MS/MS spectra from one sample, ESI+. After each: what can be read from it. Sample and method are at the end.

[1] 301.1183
70.0654:3 81.0701:3 84.0810:4 120.0575:6 123.1169:4 136.0998:3 142.1228:11 185.0711:16[C11H9N2O+ (C5H8O3 lost)] 202.1067:4 211.0867:35[C13H11N2O+ (C3H6O3 lost)] 213.0664:4 222.0794:3 235.0864:6[C15H11N2O+ (CH6O3 lost)] 239.0818:17[C14H11N2O2+ (C2H6O2 lost)] 247.0866:9[C16H11N2O+ (3 H2O lost)] 265.0969:6[C16H13N2O2+ (2 H2O lost)] 283.1074:100[C16H15N2O3+ (H2O lost)] 301.1180:14[C16H17N2O4+ precursor]
Annotation: Tentatively 3,4,5-trihydroxy-1-(9H-pyrido[3,4-b]indol-1-yl)pentan-1-one, O=C(CC(O)C(O)CO)c1nccc2c1[nH]c1ccccc12 (C16H16N2O4, [M+H]+). Class: Harmala alkaloids. Retention 8.0 min.
Structure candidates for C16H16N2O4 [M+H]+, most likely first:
- 3,4,5-trihydroxy-1-(9H-pyrido[3,4-b]indol-1-yl)pentan-1-one, O=C(CC(O)C(O)CO)c1nccc2c1[nH]c1ccccc12 0.62
- 3,4,5-trihydroxy-2-(9H-pyrido[3,4-b]indol-1-yl)pentanal, O=CC(c1nccc2c1[nH]c1ccccc12)C(O)C(O)CO 0.03
- something else 0.35

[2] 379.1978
70.0654:14[C4H8N+] 72.0810:17[C4H10N+] 106.0651:11[C7H8N+] 120.0808:16[C8H10N+] 124.0393:14[C6H6NO2+] 144.0808:11[C10H10N+] 160.0427:13 177.1024:12[C10H13N2O+] 190.0976:12[C10H12N3O+ (C8H15NO4 lost)] 199.0535:8 202.0973:100[C11H12N3O+ (C7H15NO4 lost)] 220.1082:30[C11H14N3O2+ (C7H13NO3 lost)] 245.0589:22 246.0620:24 315.1823:7[C17H23N4O2+ (CH2O2 + H2O lost)] 349.1873:7[C17H25N4O4+ (CH2O lost)] 361.1867:44[C18H25N4O4+ (H2O lost)] 379.1985:61[C18H27N4O5+ precursor]
Annotation: Best ion formula, uncertain: C18H27N4O5+. Retention 8.1 min.

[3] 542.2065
91.0541:8[C7H7+] 106.0651:100[C7H8N+] 114.0372:6[C5H8NS+] 118.0650:7[C8H8N+] 146.0600:6[C9H8NO+] 148.0756:22[C9H10NO+] 160.0426:15[C6H10NO2S+] 163.0866:8[C9H11N2O+] 173.0709:8[C10H9N2O+] 176.0705:11[C10H10NO2+] 191.0814:6[C10H11N2O2+] 193.0971:41[C10H13N2O2+] 201.0658:11 222.0914:5 250.1184:5[C12H16N3O3+] 259.0709:6 279.1123:6 333.0899:13
Annotation: Likely formula C26H31N5O6S ([M+H]+, ion C26H32N5O6S+). Retention 8.1 min.

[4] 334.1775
70.0654:4 80.0263:3 81.0700:7[C6H9+] 84.0809:1 95.0854:1 106.0650:1 115.0391:4[C5H7O3+] 120.0575:100[C5H11ClN+] 123.1168:15[C9H15+] 127.0865:2 146.0729:3 202.1357:1 334.1774:15[C16H29ClNO4+ precursor]
Annotation: Likely formula C16H28ClNO4 ([M+H]+, ion C16H29ClNO4+). Retention 8.1 min.
Structure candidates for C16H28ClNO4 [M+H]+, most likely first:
- CC1(C)CC(OC(=O)CCCC(=O)O)CC(C)(C)N1CCCl (in silico) 0.14
- something else 0.86

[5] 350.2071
70.0655:7[C4H8N+] 79.0545:6[C6H7+] 91.0543:3 106.0652:100[C7H8N+] 114.0009:13 114.0373:8 118.0652:8[C8H8N+] 121.0107:2 145.0497:2 146.0603:3 160.0429:19 164.0530:7 165.0662:2 174.0551:17[C10H8NO2+ (C8H20N2O2 lost)] 192.0479:16 202.1077:3 211.0715:2 243.1469:2
Annotation: Likely formula C18H27N3O4 ([M+H]+, ion C18H28N3O4+). A better scan would help confirm this. Retention 7.9 min.
Structure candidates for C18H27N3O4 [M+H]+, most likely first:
- Phe-Ile-Ala, CCC(C)C(NC(=O)C(N)Cc1ccccc1)C(=O)NC(C)C(=O)O 0.05
- Leu-Phe-Ala, CC(C)CC(N)C(=O)NC(Cc1ccccc1)C(=O)NC(C)C(=O)O 0.05
- Ile-Phe-Ala, CCC(C)C(N)C(=O)NC(Cc1ccccc1)C(=O)NC(C)C(=O)O 0.03
- something else 0.87

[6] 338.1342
70.0290:10[C3H4NO+] 74.0239:3 84.0445:5[C4H6NO+] 99.0553:6[C4H7N2O+] 100.0394:4 106.0654:3 120.0808:100[C8H10N+] 127.0502:14[C5H7N2O2+] 128.0343:3 145.0607:14[C5H9N2O3+ (C10H11NO3 lost)] 161.1076:10[C10H13N2+ (C5H7NO6 lost)] 166.0863:52[C9H12NO2+ (C6H8N2O4 lost)] 173.0559:11[C6H9N2O4+ (C9H11NO2 lost)] 177.1023:6[C10H13N2O+ (C5H7NO5 lost)] 223.1077:7[C11H15N2O3+ (C4H5NO3 lost)] 274.1183:18[C14H16N3O3+ (CH2O2 + H2O lost)] 320.1966:8 338.1305:4
Annotation: [M+H]+ of C15H19N3O6; a weak lead is Asp-Gly-Phe, NC(CC(=O)O)C(=O)NCC(=O)NC(Cc1ccccc1)C(=O)O or something close to it. Retention 8.2 min.
Structure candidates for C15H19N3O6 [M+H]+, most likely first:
- Asp-Gly-Phe, NC(CC(=O)O)C(=O)NCC(=O)NC(Cc1ccccc1)C(=O)O 0.61
- something else 0.39

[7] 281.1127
70.0291:20[C3H4NO+] 74.0239:10[C2H4NO2+] 88.0394:2 103.0542:3 106.0653:1 107.0491:1 120.0808:100[C8H10N+ (C5H7NO5 lost)] 130.0651:3 131.0492:3 149.0597:2 166.0863:29[C9H12NO2+ (C4H5NO3 lost)] 172.0757:1 176.0707:1 189.1021:3 218.0812:3 235.1078:32[C12H15N2O3+ (CH2O2 lost)] 281.1133:9[C13H17N2O5+ precursor]
Annotation: Tentatively beta-aspartyl-phenylalanine, NC(CC(=O)NC(Cc1ccccc1)C(=O)O)C(=O)O (C13H16N2O5, [M+H]+). Retention 8.2 min.
Structure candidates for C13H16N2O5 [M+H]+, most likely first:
- beta-aspartyl-phenylalanine, NC(CC(=O)NC(Cc1ccccc1)C(=O)O)C(=O)O 0.62
- Asp-Phe, NC(CC(=O)O)C(=O)NC(Cc1ccccc1)C(=O)O 0.05
- something else 0.33

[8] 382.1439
70.0655:38[C4H8N+] 104.0529:18[C4H10NS+] 106.0652:100[C7H8N+] 114.0373:25[C5H8NS+] 118.0652:20[C8H8N+] 120.0808:18[C8H10N+] 127.0503:28[C5H7N2O2+] 160.0429:60[C6H10NO2S+] 164.0740:22[C6H14NO2S+] 166.0977:25[C8H12N3O+] 178.0864:65[C10H12NO2+] 201.0659:23[C11H9N2O2+ (C6H15NO3S lost)] 206.0813:35[C11H12NO3+ (C6H12N2O2S lost)] 223.1053:29 233.0916:18[C12H13N2O3+ (C5H11NO2S lost)] 333.0904:45[C16H17N2O4S+ (CH7NO lost)] 365.1165:18[C17H21N2O5S+ (NH3 lost)] 382.1479:17
Annotation: Likely formula C17H23N3O5S ([M+H]+, ion C17H24N3O5S+). Class: Carboxylic acids and derivatives. Retention 7.9 min.
Structure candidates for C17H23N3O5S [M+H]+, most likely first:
- COC(=O)C(NC(=O)C(N)c1ccccc1)C1NC(C(=O)O)C(C)(C)S1 (in silico) 0.14
- something else 0.86

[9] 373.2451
70.0654:2 84.0445:19[C4H6NO+] 86.0965:100[C5H12N+] 101.0710:4[C4H9N2O+] 130.0500:63[C5H8NO3+] 147.0765:92[C5H11N2O3+] 199.1806:34[C11H23N2O+ (C6H10N2O4 lost)] 227.1757:8[C12H23N2O2+ (C5H10N2O3 lost)] 260.1604:6[C11H22N3O4+ (C6H11NO lost)]
Annotation: [M+H]+ of C17H32N4O5; a weak lead is Ile-Ile-Gln, CCC(C)C(N)C(=O)NC(C(=O)NC(CCC(N)=O)C(=O)O)C(C)CC or something close to it. Class: Polypeptides. Retention 8.0 min.
Structure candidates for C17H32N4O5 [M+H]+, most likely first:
- Leu-Leu-Gln, CC(C)CC(N)C(=O)NC(CC(C)C)C(=O)NC(CCC(N)=O)C(=O)O 0.12
- Ile-Ile-Gln, CCC(C)C(N)C(=O)NC(C(=O)NC(CCC(N)=O)C(=O)O)C(C)CC 0.09
- Leu-Ile-Gln, CCC(C)C(NC(=O)C(N)CC(C)C)C(=O)NC(CCC(N)=O)C(=O)O 0.08
- Ile-Leu-Gln, CCC(C)C(N)C(=O)NC(CC(C)C)C(=O)NC(CCC(N)=O)C(=O)O 0.07
- something else 0.64

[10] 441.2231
70.0655:100[C4H8N+] 84.0809:17[C5H10N+] 86.0602:32[C4H8NO+] 86.0966:68[C5H12N+] 96.0444:19[C5H6NO+] 106.0652:18[C7H8N+] 120.0809:27[C8H10N+] 127.0867:17[C6H11N2O+] 143.1182:18[C7H15N2O+] 155.0817:19[C7H11N2O2+] 164.1071:29[C10H14NO+] 189.0871:28[C7H13N2O4+] 213.1241:16[C10H17N2O3+] 230.1390:18[C11H20NO4+] 244.0970:16 357.1814:94[C20H25N2O4+ (CH8O4 lost)] 387.1918:17[C21H27N2O5+ (3 H2O lost)] 405.2029:26[C21H29N2O6+ (2 H2O lost)]
Annotation: Likely formula C21H32N2O8 ([M+H]+, ion C21H33N2O8+). Retention 7.9 min.

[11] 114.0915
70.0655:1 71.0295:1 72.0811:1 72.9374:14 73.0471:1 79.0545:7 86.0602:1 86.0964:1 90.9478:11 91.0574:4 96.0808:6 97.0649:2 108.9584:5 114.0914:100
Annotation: Best ion formula, uncertain: C6H12NO+. Possibly formed in the source. Retention 8.0 min.

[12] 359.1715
70.0655:14[C4H8N+] 72.0810:8[C4H10N+] 84.0810:5[C5H10N+] 86.0601:4 86.0965:7[C5H12N+] 106.0651:14[C7H8N+] 114.0371:3 138.1025:19[C7H12N3+] 160.0429:4 166.0976:100[C8H12N3O+ (C10H11NO3 lost)] 186.1236:5[C8H16N3O2+ (C10H7NO2 lost)] 195.1127:4[C10H15N2O2+ (C8H8N2O2 lost)] 209.1076:6[C14H13N2+ (C4H10N2O4 lost)] 212.1028:5[C9H14N3O3+ (C9H9NO lost)] 213.0540:3 255.1126:7[C15H15N2O2+ (C3H8N2O2 lost)] 313.1650:6[C17H21N4O2+ (CH2O2 lost)] 359.1703:93[C18H23N4O4+ precursor]
Annotation: Best ion formula, uncertain: C18H23N4O4+. A better scan would help confirm this. Retention 8.1 min.
Structure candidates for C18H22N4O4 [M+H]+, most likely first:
- NCC(=O)NC(Cc1c[nH]c2ccccc12)C(=O)N1CCCC1C(=O)O 0.37
- something else 0.63

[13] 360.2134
70.0291:8[C3H4NO+] 70.0655:18[C4H8N+] 72.0811:18[C4H10N+] 84.0446:4 84.0810:5[C5H10N+] 86.0603:3 86.0966:100[C5H12N+] 102.0550:4 128.1069:3 132.1020:20[C6H14NO2+] 155.1182:3 183.1131:7[C9H15N2O2+ (C7H15NO4 lost)] 201.1235:36[C9H17N2O3+ (C7H13NO3 lost)] 229.1179:15[C10H17N2O4+ (C6H13NO2 lost)] 229.1549:3 247.1289:57[C10H19N2O5+ (C6H11NO lost)] 275.1396:3 360.2114:7[C16H30N3O6+ precursor]
Annotation: [M+H]+ of C16H29N3O6; a weak lead is Leu-Asp-Ile, CCC(C)C(NC(=O)C(CC(=O)O)NC(=O)C(N)CC(C)C)C(=O)O or something close to it. Retention 7.9 min.
Structure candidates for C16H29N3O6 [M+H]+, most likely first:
- Ile-Asp-Ile, CCC(C)C(N)C(=O)NC(CC(=O)O)C(=O)NC(C(=O)O)C(C)CC 0.11
- Leu-Asp-Leu, CC(C)CC(N)C(=O)NC(CC(=O)O)C(=O)NC(CC(C)C)C(=O)O 0.08
- Leu-Asp-Ile, CCC(C)C(NC(=O)C(CC(=O)O)NC(=O)C(N)CC(C)C)C(=O)O 0.07
- Ile-Asp-Leu, CCC(C)C(N)C(=O)NC(CC(=O)O)C(=O)NC(CC(C)C)C(=O)O 0.06
- something else 0.68

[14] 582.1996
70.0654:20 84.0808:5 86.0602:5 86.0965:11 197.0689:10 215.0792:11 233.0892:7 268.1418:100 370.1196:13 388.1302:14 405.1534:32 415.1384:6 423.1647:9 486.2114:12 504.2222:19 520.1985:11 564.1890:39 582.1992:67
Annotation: Losses from the precursor: H2O to 564.1890. Low-mass fragments fit 86.0965 C5H12N+, 86.0602 C4H8NO+, 84.0808 C5H10N+, 70.0654 C4H8N+. Formula: undetermined. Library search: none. Retention 8.2 min.

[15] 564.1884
70.0654:11[C4H8N+] 86.0601:4 86.0965:8[C5H12N+] 120.0809:3 197.0684:10[C10H10N2NaO+] 215.0790:14[C10H12N2NaO2+] 241.0586:4[C11H10N2NaO3+] 268.1418:100[C14H19N3NaO+] 277.0942:3 296.1005:3 346.1180:3 370.1197:25 405.1534:38 415.1374:10[C21H20N4NaO4+ (C5H11NO2S lost)] 446.1806:3 486.2113:25[C25H29N5NaO4+ (CH2O2S lost)] 520.1986:12[C25H31N5NaO4S+ (CO2 lost)] 564.1882:85[C26H31N5NaO6S+ precursor]
Annotation: Best ion formula, uncertain: C26H31N5NaO6S+. Another ion of the same compound would help confirm this. Retention 8.2 min.

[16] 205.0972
82.0289:2 91.0543:8[C7H7+ (C4H6N2O2 lost)] 103.0543:6[C8H7+ (C3H6N2O2 lost)] 114.0425:8 120.0808:100[C8H10N+ (C3H3NO2 lost)] 130.0652:2 131.0492:9[C9H7O+ (C2H6N2O lost)] 132.0809:18[C9H10N+ (C2H3NO2 lost)] 148.0758:5[C9H10NO+ (C2H3NO lost)] 160.0758:5[C10H10NO+ (CH3NO lost)] 177.1023:13[C10H13N2O+ (CO lost)] 205.0974:15[C11H13N2O2+ precursor]
Annotation: [M+H]+ of C11H12N2O2; a weak lead is O=C1CNC(=O)C(Cc2ccccc2)N1 or something close to it. Retention 8.0 min.
Structure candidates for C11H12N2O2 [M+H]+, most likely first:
- O=C1CNC(=O)C(Cc2ccccc2)N1 0.58
- something else 0.42

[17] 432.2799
70.0655:4 84.0808:3 86.0965:6 87.0442:5[C4H7O2+] 89.0598:100[C4H9O2+ from *CCOCCO] 106.0651:5 107.0702:4 114.0370:3 125.0710:3 133.0859:68[C6H13O3+ from *CCOCCOCCO] 137.0710:12 160.0427:6 177.1123:20[C8H17O4+ from *CCOCCOCCOCCO] 182.1291:3 221.1386:4 283.1741:3 371.2278:3 415.2538:17[C18H39O10+ (NH3 lost)]
Annotation: Likely Nonaethylene glycol, OCCOCCOCCOCCOCCOCCOCCOCCOCCO (C18H38O10, [M+NH4]+). Class: Organooxygen compounds. Retention 8.2 min.
Structure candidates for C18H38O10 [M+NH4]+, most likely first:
- Nonaethylene glycol, OCCOCCOCCOCCOCCOCCOCCOCCOCCO 0.86
- something else 0.14

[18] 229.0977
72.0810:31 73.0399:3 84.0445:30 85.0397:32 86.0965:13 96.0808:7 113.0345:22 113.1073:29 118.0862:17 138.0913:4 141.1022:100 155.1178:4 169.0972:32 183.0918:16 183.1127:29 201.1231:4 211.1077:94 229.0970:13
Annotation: Best ion formula, uncertain: C13H13N2O2+. This spectrum alone may not be enough to confirm it. Retention 8.1 min.

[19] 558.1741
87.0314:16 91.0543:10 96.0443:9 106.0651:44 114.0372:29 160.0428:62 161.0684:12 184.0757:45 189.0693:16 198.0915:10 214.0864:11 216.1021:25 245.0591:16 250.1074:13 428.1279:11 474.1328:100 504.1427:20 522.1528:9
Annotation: Losses from the precursor: 3 H2O to 504.1427. Low-mass fragments fit 106.0651 C7H8N+, 96.0443 C5H6NO+, 91.0543 C7H7+. Formula: undetermined. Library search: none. Retention 8.2 min.

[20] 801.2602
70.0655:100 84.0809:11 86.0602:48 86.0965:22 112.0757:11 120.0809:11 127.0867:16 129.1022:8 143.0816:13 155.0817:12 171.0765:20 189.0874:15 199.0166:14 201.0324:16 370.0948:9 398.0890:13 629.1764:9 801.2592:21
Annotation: Low-mass fragments fit 171.0765 C7H11N2O3+, 155.0817 C7H11N2O2+, 143.0816 C6H11N2O2+, 129.1022 C6H13N2O+, 127.0867 C6H11N2O+, 120.0809 C8H10N+, 112.0757 C6H10NO+, 86.0965 C5H12N+, 86.0602 C4H8NO+, 84.0809 C5H10N+, 70.0655 C4H8N+. Formula: undetermined. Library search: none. Retention 7.9 min.

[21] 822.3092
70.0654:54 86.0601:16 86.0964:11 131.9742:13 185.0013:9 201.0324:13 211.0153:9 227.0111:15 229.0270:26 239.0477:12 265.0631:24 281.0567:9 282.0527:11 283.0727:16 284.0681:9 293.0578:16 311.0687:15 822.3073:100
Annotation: Low-mass fragments fit 86.0964 C5H12N+, 86.0601 C4H8NO+, 70.0654 C4H8N+. Formula: undetermined. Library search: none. Retention 8.1 min.

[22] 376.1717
70.0291:16[C3H4NO+] 70.0655:18[C4H8N+] 74.0239:10[C2H4NO2+] 84.0446:76[C4H6NO+] 84.0809:10[C5H10N+] 86.0966:65[C5H12N+] 88.0395:9[C3H6NO2+] 102.0551:86[C4H8NO2+] 130.0500:21[C5H8NO3+] 132.1021:24[C6H14NO2+] 154.0500:14[C7H8NO3+] 172.0604:13[C7H10NO4+] 182.0449:38[C8H8NO4+ (C7H18N2O4 lost)] 199.0716:20[C8H11N2O4+ (C7H15NO4 lost)] 217.0822:100[C8H13N2O5+ (C7H13NO3 lost)] 228.0503:10[C9H10NO6+ (C6H16N2O2 lost)] 243.1334:11[C11H19N2O4+ (C4H7NO4 lost)] 245.0770:77[C9H13N2O6+ (C6H13NO2 lost)]
Annotation: [M+H]+ of C15H25N3O8; a weak lead is Asp-Glu-Leu, CC(C)CC(NC(=O)C(CCC(=O)O)NC(=O)C(N)CC(=O)O)C(=O)O or something close to it. Retention 8.0 min.
Structure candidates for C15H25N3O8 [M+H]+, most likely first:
- Asp-Glu-Ile, CCC(C)C(NC(=O)C(CCC(=O)O)NC(=O)C(N)CC(=O)O)C(=O)O 0.09
- Asp-Glu-Leu, CC(C)CC(NC(=O)C(CCC(=O)O)NC(=O)C(N)CC(=O)O)C(=O)O 0.08
- something else 0.83

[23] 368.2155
70.0655:9[C4H8N+] 86.0965:9[C5H12N+] 106.0651:51[C7H8N+] 114.0372:9 120.0808:21[C8H10N+] 128.0528:17 142.0475:49[C4H9NNaO3+] 147.0916:14[C9H11N2+] 160.0428:21 164.0686:11[C7H11NNaO2+] 166.0863:11[C9H12NO2+] 174.0584:20 175.0868:17[C10H11N2O+ (C6H20NNaO4 lost)] 189.0694:13[C15H9+ (CH22N3NaO5 lost)] 267.1675:8[C12H24N2NaO3+ (C4H7NO2 lost)] 307.1103:22 324.1376:16 368.2161:100[C16H31N3NaO5+ precursor]
Annotation: Likely formula C16H31N3O5 ([M+Na]+, ion C16H31N3NaO5+). Another ion of the same compound would help confirm this. Retention 8.1 min.

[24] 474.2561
70.0655:43[C4H8N+] 84.0808:17[C5H10N+] 86.0602:12[C4H8NO+] 86.0965:100[C5H12N+] 104.0529:12 116.0707:21[C5H10NO2+] 120.0809:12[C8H10N+] 127.0501:11[C5H7N2O2+] 132.1020:18[C6H14NO2+] 143.1180:48[C7H15N2O+] 145.0606:14[C5H9N2O3+] 159.0653:19[C7H11O4+] 171.1129:13[C8H15N2O2+] 173.0922:14[C7H13N2O3+] 213.1236:12[C10H17N2O3+] 216.1232:33[C10H18NO4+] 286.1396:12[C12H20N3O5+ (C8H16N2O3 lost)] 304.1504:25[C12H22N3O6+ (C8H14N2O2 lost)]
Annotation: Likely formula C20H35N5O8 ([M+H]+, ion C20H36N5O8+). A better scan would help confirm this. Retention 8.1 min.

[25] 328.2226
70.0654:32[C4H8N+] 72.0811:11[C4H10N+] 81.0701:13[C6H9+] 84.0445:10[C4H6NO+] 84.0810:22[C5H10N+] 86.0965:100[C5H12N+] 102.0914:16[C5H12NO+] 110.0966:10[C7H12N+] 116.0705:14[C5H10NO2+] 123.1170:13[C9H15+] 128.1071:14[C7H14NO+] 130.0499:14[C5H8NO3+ (C11H22N2O lost)] 143.0943:11 158.0965:10[C11H12N+ (C5H18N2O4 lost)] 202.1080:13[C9H16NO4+ (C7H14N2 lost)] 215.1392:49[C10H19N2O3+ (C6H11NO lost)] 231.0974:18 328.2216:17[C16H30N3O4+ precursor]
Annotation: Best ion formula, uncertain: C16H30N3O4+. Retention 8.1 min.
Structure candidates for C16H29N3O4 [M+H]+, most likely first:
- Leu-Val-Pro, CC(C)CC(N)C(=O)NC(C(=O)N1CCCC1C(=O)O)C(C)C 0.14
- Ile-Val-Pro, CCC(C)C(N)C(=O)NC(C(=O)N1CCCC1C(=O)O)C(C)C 0.07
- something else 0.79

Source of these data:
Sample origin: Ampelomyces
Acquired on: Q Exactive
Preparation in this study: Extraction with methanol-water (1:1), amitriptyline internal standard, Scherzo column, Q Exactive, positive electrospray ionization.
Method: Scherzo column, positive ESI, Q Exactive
Extract: methanol-water (1:1)
Time: 1 month
Material: fungal Filtrate
Study: Tomato Endophyte Positive Mode
